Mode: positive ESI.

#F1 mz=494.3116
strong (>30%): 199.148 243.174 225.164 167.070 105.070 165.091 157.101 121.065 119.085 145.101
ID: Best ion formula, uncertain: C27H44NO7+. tR 305 s.
Fragment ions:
  243.174 C17H23O+
  225.164 C17H21+
  199.148 C15H19+
  167.070 C9H11O3+
  165.091 C10H13O2+
  157.101 C12H13+
  145.101 C11H13+
  121.065 C8H9O+
  119.085 C9H11+
  105.070 C8H9+

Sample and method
Sample origin: Streptomyces sp.
Instrument: Q Exactive
Extract: methanol
Material: culture extract
Time: 14 days
Medium: ISP-2 agar
Method: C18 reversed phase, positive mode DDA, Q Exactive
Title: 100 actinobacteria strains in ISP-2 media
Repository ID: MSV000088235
